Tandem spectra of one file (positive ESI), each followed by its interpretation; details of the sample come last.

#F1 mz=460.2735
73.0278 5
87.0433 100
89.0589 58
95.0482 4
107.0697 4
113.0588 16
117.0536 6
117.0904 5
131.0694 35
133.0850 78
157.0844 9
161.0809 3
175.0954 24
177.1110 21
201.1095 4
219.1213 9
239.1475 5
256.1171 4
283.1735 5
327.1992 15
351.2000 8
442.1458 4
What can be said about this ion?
Likely formula C19H38O11 ([M+NH4]+, ion C19H42NO11+). (p = 0.72). Elutes at 3.4 min.
Candidates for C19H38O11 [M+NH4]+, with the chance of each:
- O=C(O)CCOCCOCCOCCOCCOCCOCCOCCOCCO: 0.33
- COC(=O)COCCOCCOCCOCCOCCOCCOCCOCCO: 0.08
- none of these: 0.59
Fragment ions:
- 73.0278 C3H5O2+
- 87.0433 C4H7O2+
- 89.0589 C4H9O2+
- 107.0697 C4H11O3+
- 113.0588 C6H9O2+
- 117.0536 C5H9O3+
- 117.0904 C6H13O2+
- 131.0694 C6H11O3+
- 133.0850 C6H13O3+
- 157.0844 C8H13O3+
- 175.0954 C8H15O4+
- 177.1110 C8H17O4+
- 219.1213 C10H19O5+
- 239.1475 C10H23O6+
- 283.1735 C12H27O7+
- 327.1992 C14H31O8+
- 351.2000 C16H31O8+

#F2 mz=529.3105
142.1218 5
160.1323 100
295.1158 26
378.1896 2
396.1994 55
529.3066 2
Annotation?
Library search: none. Tentative formulas, best first: C26H45N2O9+ (score 0.56, explains 95%). Assuming C26H45N2O9+: fragment formulas: 396.1994 C20H30NO7+, 295.1158 C15H19O6+, 160.1323 C8H18NO2+, 142.1218 C8H16NO+. Elutes at 4.4 min.

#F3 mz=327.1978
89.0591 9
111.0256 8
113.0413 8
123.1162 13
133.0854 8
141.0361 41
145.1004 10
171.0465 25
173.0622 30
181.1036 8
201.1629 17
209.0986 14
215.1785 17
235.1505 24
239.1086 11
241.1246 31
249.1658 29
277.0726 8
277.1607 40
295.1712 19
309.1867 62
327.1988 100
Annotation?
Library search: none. No formula scored well. Mass differences fit H2O to 309.1867, CH4O to 295.1712. Fragments with one fitting formula: 133.0854 C6H13O3+, 123.1162 C9H15+, 89.0591 C4H9O2+. Elutes at 4.5 min.

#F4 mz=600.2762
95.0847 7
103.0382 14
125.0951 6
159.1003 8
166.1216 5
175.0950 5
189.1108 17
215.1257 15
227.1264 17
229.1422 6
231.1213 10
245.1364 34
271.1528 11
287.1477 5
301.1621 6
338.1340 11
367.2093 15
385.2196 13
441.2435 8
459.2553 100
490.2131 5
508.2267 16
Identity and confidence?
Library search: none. Tentative formulas, best first: C30H43NNaO10+ (score 0.22, explains 95%). Mass differences fit C2H8NO4P to 459.2553. Fragments with one fitting formula: 159.1003 C8H15O3+, 125.0951 C8H13O+, 103.0382 C4H7O3+, 95.0847 C7H11+. Elutes at 5.3 min.

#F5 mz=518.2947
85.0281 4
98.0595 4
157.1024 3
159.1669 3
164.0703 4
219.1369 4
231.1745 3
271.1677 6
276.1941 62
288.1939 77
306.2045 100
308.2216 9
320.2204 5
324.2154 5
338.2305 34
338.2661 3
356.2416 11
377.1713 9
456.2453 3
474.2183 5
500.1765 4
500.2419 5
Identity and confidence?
Ion formula probably C25H44NO10+. (p = 0.59). Elutes at 6.2 min.
Fragment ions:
- 85.0281 C4H5O2+
- 219.1369 C14H19O2+
- 271.1677 C18H23O2+
- 276.1941 C17H26NO2+
- 306.2045 C18H28NO3+
- 320.2204 C19H30NO3+
- 324.2154 C18H30NO4+
- 338.2305 C19H32NO4+
- 356.2416 C19H34NO5+

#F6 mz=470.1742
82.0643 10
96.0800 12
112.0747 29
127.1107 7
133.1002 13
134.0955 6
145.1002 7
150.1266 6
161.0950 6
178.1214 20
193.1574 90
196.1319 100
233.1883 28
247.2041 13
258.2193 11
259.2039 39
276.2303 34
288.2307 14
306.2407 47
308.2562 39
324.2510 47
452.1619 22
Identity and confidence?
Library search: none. No formula scored well. Mass differences fit H2O to 452.1619. Fragments with one fitting formula: 150.1266 C10H16N+, 145.1002 C11H13+, 134.0955 C9H12N+, 133.1002 C10H13+, 127.1107 C8H15O+, 112.0747 C6H10NO+, 96.0800 C6H10N+, 82.0643 C5H8N+. Elutes at 6.6 min.

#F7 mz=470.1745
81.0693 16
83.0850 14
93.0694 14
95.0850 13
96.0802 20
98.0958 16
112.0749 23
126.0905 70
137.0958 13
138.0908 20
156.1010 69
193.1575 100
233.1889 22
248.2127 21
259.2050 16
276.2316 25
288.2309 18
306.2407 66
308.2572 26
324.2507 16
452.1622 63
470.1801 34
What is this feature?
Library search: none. Tentative formulas, best first: C22H33NO6PS+ (score 0.11, explains 87%). Mass differences fit H2O to 452.1622. Fragments with one fitting formula: 156.1010 C8H14NO2+, 138.0908 C8H12NO+, 126.0905 C7H12NO+, 112.0749 C6H10NO+, 98.0958 C6H12N+, 96.0802 C6H10N+, 95.0850 C7H11+, 93.0694 C7H9+, 83.0850 C6H11+, 81.0693 C6H9+. Elutes at 7.0 min.

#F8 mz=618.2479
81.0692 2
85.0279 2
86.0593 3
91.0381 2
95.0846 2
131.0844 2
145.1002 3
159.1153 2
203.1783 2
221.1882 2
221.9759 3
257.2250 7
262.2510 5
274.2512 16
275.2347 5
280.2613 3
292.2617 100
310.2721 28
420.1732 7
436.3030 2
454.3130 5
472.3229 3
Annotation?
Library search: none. Tentative formulas, best first: C38H36NO7+ (score 0.30, explains 85%); C28H45NO10PS+ (score 0.11, explains 93%). Elutes at 7.5 min.

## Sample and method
Source given for the study: environmental samples
Acquired on: LTQ Orbitrap Elite
Run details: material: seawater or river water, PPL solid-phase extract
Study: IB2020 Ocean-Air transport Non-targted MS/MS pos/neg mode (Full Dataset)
